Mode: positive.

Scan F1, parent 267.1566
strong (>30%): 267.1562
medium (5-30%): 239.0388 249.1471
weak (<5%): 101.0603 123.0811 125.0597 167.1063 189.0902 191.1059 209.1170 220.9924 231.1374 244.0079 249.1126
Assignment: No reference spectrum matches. No formula scored well. Elutes at 1.8 min.

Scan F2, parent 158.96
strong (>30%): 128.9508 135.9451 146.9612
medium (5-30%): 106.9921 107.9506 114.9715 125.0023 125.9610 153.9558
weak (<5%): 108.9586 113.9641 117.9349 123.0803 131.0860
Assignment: Reads as inorganic or metal-containing ion. (p = 0.80). Elutes at 1.4 min.

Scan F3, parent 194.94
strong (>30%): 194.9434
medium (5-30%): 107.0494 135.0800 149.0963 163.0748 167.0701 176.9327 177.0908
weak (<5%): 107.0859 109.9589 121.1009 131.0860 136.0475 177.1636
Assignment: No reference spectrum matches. No formula scored well. Elutes at 1.7 min.

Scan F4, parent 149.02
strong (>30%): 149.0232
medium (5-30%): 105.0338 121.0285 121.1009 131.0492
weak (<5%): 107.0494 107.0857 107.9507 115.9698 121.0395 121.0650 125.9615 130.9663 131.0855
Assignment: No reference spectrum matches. No formula scored well. Elutes at 1.4 min.

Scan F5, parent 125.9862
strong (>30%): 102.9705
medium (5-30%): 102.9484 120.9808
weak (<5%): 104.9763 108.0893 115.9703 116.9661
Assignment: Reads as inorganic or metal-containing ion. (p = 0.65). Elutes at 1.0 min.

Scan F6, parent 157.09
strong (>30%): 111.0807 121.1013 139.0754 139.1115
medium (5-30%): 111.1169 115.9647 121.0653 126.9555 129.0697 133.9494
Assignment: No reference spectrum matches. No formula scored well. By mass alone: 129.0697 C10H9+. Elutes at 1.3 min.

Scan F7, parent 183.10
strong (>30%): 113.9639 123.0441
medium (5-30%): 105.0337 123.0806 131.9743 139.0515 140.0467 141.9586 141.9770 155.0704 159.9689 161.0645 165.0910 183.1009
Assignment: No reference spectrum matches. No formula scored well. By mass alone: 155.0704 C8H11O3+, 123.0806 C8H11O+, 123.0441 C7H7O2+. Elutes at 1.6 min.

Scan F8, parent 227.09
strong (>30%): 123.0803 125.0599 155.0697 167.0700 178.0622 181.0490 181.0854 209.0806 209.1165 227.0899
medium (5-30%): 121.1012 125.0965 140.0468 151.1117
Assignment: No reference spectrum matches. No formula scored well. By mass alone: 151.1117 C10H15O+, 125.0965 C8H13O+, 125.0599 C7H9O2+. Elutes at 1.2 min.

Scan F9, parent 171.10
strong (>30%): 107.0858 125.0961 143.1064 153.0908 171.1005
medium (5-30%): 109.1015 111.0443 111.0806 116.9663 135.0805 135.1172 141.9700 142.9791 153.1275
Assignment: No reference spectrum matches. No formula scored well. By mass alone: 125.0961 C8H13O+, 111.0806 C7H11O+, 111.0443 C6H7O2+, 109.1015 C8H13+, 107.0858 C8H11+. Elutes at 1.2 min.

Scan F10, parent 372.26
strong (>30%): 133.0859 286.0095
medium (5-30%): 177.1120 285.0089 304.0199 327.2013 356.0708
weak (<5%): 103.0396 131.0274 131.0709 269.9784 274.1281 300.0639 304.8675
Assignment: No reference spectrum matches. No formula scored well. By mass alone: 133.0859 C6H13O3+. Elutes at 1.7 min.

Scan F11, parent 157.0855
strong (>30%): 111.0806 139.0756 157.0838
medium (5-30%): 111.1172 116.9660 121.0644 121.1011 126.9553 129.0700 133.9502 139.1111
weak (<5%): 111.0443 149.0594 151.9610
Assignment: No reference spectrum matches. No formula scored well. By mass alone: 111.0806 C7H11O+, 111.0443 C6H7O2+. Elutes at 1.2 min.

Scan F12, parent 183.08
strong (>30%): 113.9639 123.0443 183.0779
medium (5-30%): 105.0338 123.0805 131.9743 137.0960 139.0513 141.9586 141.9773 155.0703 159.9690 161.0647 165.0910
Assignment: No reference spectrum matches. No formula scored well. Elutes at 1.6 min.

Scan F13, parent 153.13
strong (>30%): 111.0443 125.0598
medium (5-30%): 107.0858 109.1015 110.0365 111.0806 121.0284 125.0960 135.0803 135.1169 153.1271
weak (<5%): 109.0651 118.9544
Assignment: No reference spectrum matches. No formula scored well. Elutes at 1.6 min.

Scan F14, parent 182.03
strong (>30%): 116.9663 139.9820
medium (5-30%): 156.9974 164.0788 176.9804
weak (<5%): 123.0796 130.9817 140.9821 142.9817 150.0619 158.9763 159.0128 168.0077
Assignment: Reads as inorganic or metal-containing ion. (p = 0.80). Elutes at 1.5 min.

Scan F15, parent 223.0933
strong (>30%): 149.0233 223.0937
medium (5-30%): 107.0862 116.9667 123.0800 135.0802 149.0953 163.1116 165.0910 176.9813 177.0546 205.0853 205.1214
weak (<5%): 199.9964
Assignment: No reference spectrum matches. No formula scored well. By mass alone: 107.0862 C8H11+. Elutes at 1.2 min.

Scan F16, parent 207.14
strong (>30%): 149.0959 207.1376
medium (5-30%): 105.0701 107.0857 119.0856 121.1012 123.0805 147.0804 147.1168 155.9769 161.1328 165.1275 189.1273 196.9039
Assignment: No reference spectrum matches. No formula scored well. By mass alone: 165.1275 C11H17O+, 161.1328 C12H17+, 123.0805 C8H11O+, 119.0856 C9H11+, 107.0857 C8H11+, 105.0701 C8H9+. Elutes at 1.6 min.

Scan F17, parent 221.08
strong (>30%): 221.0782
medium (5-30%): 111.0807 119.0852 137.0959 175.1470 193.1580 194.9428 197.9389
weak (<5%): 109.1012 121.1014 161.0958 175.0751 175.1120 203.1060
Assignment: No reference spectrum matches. No formula scored well. By mass alone: 119.0852 C9H11+, 111.0807 C7H11O+, 109.1012 C8H13+. Elutes at 1.0 min.

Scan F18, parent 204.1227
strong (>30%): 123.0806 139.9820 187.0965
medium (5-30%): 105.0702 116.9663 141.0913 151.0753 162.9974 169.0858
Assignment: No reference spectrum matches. No formula scored well. By mass alone: 141.0913 C8H13O2+. Elutes at 1.5 min.

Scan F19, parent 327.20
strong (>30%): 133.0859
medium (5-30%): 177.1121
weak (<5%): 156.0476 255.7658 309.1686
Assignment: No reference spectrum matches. No formula scored well. By mass alone: 133.0859 C6H13O3+. Elutes at 1.4 min.

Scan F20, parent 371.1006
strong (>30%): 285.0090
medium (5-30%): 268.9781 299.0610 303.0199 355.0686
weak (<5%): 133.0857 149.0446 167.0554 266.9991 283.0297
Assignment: Reads as siloxane background ion. (p = 0.95). Elutes at 1.2 min.

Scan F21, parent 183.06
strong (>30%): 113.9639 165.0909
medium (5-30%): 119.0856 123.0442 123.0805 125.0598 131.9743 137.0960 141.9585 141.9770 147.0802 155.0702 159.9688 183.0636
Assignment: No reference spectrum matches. No formula scored well. By mass alone: 123.0805 C8H11O+. Elutes at 1.0 min.

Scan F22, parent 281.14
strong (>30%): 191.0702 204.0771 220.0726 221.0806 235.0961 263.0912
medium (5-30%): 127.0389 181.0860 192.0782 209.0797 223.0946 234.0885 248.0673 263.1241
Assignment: Reads as calcium adduct ion (CaC12H26O3Na+). (p = 0.53). Elutes at 1.4 min.

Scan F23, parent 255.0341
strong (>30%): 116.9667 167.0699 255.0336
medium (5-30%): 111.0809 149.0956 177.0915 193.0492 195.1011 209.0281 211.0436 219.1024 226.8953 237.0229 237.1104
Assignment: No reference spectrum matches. No formula scored well. Elutes at 0.9 min.

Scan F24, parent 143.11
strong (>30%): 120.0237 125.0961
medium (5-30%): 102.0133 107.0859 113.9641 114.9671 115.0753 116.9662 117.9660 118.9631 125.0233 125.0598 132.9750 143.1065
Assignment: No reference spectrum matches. No formula scored well. Elutes at 1.0 min.

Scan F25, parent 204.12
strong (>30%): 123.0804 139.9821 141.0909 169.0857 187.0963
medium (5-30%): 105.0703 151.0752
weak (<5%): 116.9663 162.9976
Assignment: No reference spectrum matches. No formula scored well. Elutes at 1.6 min.

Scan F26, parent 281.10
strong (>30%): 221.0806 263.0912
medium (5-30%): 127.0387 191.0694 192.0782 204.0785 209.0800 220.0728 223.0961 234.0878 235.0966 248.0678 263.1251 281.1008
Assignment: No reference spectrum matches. No formula scored well. Elutes at 1.4 min.

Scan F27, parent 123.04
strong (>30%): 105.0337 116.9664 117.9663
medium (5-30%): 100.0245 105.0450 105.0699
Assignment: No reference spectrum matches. No formula scored well. Elutes at 1.0 min.

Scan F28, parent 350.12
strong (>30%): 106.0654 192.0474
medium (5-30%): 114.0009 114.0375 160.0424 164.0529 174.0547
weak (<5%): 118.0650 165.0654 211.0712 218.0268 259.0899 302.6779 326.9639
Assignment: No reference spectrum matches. No formula scored well. By mass alone: 106.0654 C7H8N+. Elutes at 1.0 min.

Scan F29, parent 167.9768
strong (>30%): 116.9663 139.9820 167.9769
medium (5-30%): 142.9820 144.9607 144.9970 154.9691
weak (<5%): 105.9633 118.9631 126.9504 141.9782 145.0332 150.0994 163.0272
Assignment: Reads as inorganic or metal-containing ion. (p = 0.80). Elutes at 1.2 min.

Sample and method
Acquired on: qExactive
Run type: blank
Method: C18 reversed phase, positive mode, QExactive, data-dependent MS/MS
Dataset: Fermentation Festival Samples GNPS
Keywords: Fermentation
Repository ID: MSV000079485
